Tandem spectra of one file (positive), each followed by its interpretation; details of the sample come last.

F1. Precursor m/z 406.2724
135.0809 6 C9H11O+
136.0865 8
149.0316 5
163.1141 7
171.1231 7
175.1085 7
191.1443 100 C13H19O+
192.1431 20
214.0963 14
223.1095 7
239.1498 33
240.1400 12 C16H18NO+
241.1106 12 C15H15NO2+•
241.1973 6
258.1240 9
311.1981 5
319.1594 6
331.1520 7
339.1293 7
358.9934 7
363.2610 6
373.9629 7
Best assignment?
Ion C27H36NO2+, likely [M+NH4]+ of C27H32O2; structure open. Likely class: Benzene and substituted derivatives. This scan alone may not settle the call. RT 6.8 min.

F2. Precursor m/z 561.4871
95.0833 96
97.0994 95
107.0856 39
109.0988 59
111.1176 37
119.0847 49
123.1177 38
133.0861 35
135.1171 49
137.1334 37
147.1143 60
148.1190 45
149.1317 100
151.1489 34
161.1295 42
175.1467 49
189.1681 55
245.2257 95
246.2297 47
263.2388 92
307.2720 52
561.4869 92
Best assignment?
The ion is C36H65O4+. Some main peaks are unassigned, so the spectrum may be mixed. RT 7.4 min.

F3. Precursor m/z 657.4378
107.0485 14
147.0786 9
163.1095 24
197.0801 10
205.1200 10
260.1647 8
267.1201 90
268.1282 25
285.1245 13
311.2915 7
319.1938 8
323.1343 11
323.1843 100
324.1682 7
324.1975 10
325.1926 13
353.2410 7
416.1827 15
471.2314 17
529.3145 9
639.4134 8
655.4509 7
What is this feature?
Best ion formula, uncertain: C39H61O8+. This scan alone may not settle the call. RT 7.5 min.

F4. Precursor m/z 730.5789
97.0265 9
109.1026 9
113.1291 11
161.0523 8
173.0262 9
179.1342 8
184.0739 100 C5H15NO4P+
196.1199 7
267.1249 8
306.2799 15 C20H36NO+
307.2944 10
311.1153 11
352.1431 7
449.3014 8 C23H46O6P+
503.8230 7
589.5512 53
590.5489 8 C38H72NO3+
591.5487 11 C35H76O4P+
619.3951 7
672.4698 8
727.4692 8
728.4780 36
Identity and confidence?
Best ion formula, uncertain: C41H81NO7P+. RT 8.1 min.

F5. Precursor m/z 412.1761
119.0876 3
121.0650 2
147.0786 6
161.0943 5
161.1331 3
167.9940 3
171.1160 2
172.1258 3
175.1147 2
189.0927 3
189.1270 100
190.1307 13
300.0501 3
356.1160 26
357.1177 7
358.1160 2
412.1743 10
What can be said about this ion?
Likely metal adduct ion. RT 8.3 min.

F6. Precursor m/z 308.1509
123.1177 7 C9H15+
124.0262 6 C3H10NS2+
126.0036 3
167.9936 100 C7H6NS2+
168.9978 12
169.9907 3
180.0980 4
181.1550 3
200.8776 5
204.8880 5
220.8767 3
228.2347 10
230.8712 4
267.0434 7
306.2195 4
Identity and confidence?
Best ion formula, uncertain: C17H26NS2+. Likely class: Benzothiazoles. This scan alone may not settle the call. RT 8.4 min.
Chance of each structure for C17H25NS2 [M+H]+: 2-decylsulfanyl-1,3-benzothiazole, CCCCCCCCCCSc1nc2ccccc2s1 0.32; other 0.68

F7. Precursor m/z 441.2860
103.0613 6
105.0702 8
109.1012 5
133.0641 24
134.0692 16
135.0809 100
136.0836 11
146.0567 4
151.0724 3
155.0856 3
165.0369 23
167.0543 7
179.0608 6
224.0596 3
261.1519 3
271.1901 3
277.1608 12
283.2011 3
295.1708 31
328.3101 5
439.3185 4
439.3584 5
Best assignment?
Low-mass fragments fit 109.1012 C8H13+, 105.0702 C8H9+. RT 8.4 min.

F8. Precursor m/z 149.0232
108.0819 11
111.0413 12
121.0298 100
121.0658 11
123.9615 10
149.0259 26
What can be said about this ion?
No annotation. RT 8.5 min.

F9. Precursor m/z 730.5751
138.0975 12
142.1728 9
184.0735 58 C5H15NO4P+
198.2331 10
219.2122 14 C16H27+
255.1487 9
306.2800 59 C20H36NO+
333.1981 10
339.2791 17
343.2016 13 C18H32O4P+
378.3937 9
429.1947 11
450.3468 14
575.5072 11
587.5093 9
589.5584 60 C39H73O3+
590.5770 21
591.5474 13 C35H76O4P+
675.4093 9
727.4922 45
728.4879 100
729.0112 36
What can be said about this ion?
Best ion formula, uncertain: C41H81NO7P+. Likely class: Glycerophospholipids. RT 8.6 min.

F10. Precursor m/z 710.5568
133.1319 7
227.1299 7
234.1439 10
247.2378 8
259.2421 9 C19H31+
262.1377 11
272.1262 7
272.2591 13 C16H34NO2+
274.1233 7 C19H16NO+
276.2690 100 C19H34N+
277.2711 18
280.1484 9
290.1405 9 C16H20NO4+
294.2801 7 C19H36NO+
308.1534 29
338.3062 10 C21H40NO2+
368.2063 8 C19H30NO6+
368.3251 15
386.2205 9 C19H32NO7+
395.3358 7
530.4919 8 C35H64NO2+
531.5117 11 C36H67O2+
Best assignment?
Likely the lipid HexCer 35:3;O2 (C41H75NO8, [M+H]+). RT 8.8 min.

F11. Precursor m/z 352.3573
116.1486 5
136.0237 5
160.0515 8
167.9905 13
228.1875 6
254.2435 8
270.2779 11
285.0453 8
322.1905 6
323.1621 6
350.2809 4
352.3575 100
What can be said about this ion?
Best ion formula, uncertain: C23H46NO+. Possibly formed in the source. RT 9.0 min.

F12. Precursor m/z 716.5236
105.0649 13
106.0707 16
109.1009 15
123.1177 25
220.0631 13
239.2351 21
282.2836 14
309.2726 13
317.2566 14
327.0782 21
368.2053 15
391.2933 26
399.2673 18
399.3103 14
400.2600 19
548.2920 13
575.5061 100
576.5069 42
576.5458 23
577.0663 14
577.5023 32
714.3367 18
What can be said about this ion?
The ion is C39H75NO8P+. RT 9.0 min.

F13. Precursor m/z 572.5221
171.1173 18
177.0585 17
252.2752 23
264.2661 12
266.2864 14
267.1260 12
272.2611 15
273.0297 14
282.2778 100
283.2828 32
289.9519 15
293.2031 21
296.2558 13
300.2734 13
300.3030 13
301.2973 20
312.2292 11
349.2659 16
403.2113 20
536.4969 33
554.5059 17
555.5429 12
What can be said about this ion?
Best ion formula, uncertain: C34H70NO5+. RT 9.3 min.

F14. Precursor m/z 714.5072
95.0848 30 C7H11+
135.1172 17 C10H15+
193.0901 18 C14H11N+•
237.0755 45 C12H13O5+
239.0920 54 C12H15O5+
263.2315 22
264.2374 21
295.1102 24
306.2742 23
340.2014 40
351.2260 17
386.2172 21
391.2839 18 C24H39O4+
396.2701 18
424.2607 24 C23H39NO4P+
481.3371 18
547.3918 19
554.3975 26 C31H57NO5P+
573.4772 86
574.4794 100
575.4996 69
576.5065 43
Best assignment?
Best ion formula, uncertain: C39H73NO8P+. Likely class: Glycerophospholipids. This scan alone may not settle the call. RT 9.3 min.

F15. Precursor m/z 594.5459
96.0810 16 C6H10N+
114.0923 7 C6H12NO+
133.1075 10
182.1923 7
259.2380 24
265.2524 8 C18H33O+
265.2857 8
276.2683 100 C19H34N+
276.3091 7
277.2636 16
282.2801 10 C18H36NO+
294.3264 9
300.2856 14
310.3062 9
312.2692 7 C22H34N+
333.0074 7
338.3076 7 C21H40NO2+
366.7183 9
412.3670 9
499.3321 10
503.2797 8
592.5785 9
What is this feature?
Best ion formula, uncertain: C37H72NO4+. RT 10.0 min.

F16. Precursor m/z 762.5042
120.9654 100
149.1315 13
164.0085 66 C2H8NNaO4P+
184.0738 31
195.0977 11
261.1904 18
262.1940 11
263.2359 17
279.1957 18 C17H27O3+
307.1889 11
325.2010 22
589.4442 14
599.4974 25
600.5093 28
621.4850 19 C39H66NaO4+
622.4876 28 C40H64NO4+
649.4591 26
650.4686 12
701.5688 26
702.5569 13
760.4892 10
760.5511 53
Annotation?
Best ion formula, uncertain: C41H74NNaO8P+. Likely class: Glycerophospholipids. RT 11.3 min.

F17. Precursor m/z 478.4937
142.9836 12
156.9718 11
240.9654 5
387.2340 13
396.3712 7
396.4187 100 C26H54NO+
397.4188 25
409.1759 5
478.4937 41 C32H64NO+ precursor
What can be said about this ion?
Best ion formula, uncertain: C32H64NO+. This scan alone may not settle the call. RT 11.6 min.

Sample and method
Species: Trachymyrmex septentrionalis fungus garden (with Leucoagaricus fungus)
MS platform: maXis
Study design: Fungus gardens of the ant Trachymyrmex septentrionalis were collected from colonies at several sites and extracted with dichloromethane-methanol. The study is a survey of fungus garden chemistry by LC-MS/MS, with solvent blanks and standard mixes as controls.
Sample metadata: health: healthy; method: UPLC C18 reversed phase, maXis Q-TOF, ESI positive; extract: dichloromethane-methanol 2:1; setting: Georgia (colony collection site); latitude and longitude as deposited: 33.08 N, 81.77 W; material: fungus garden
Study: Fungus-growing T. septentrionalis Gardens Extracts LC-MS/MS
Keywords: Trachymyrmex septentrionalis
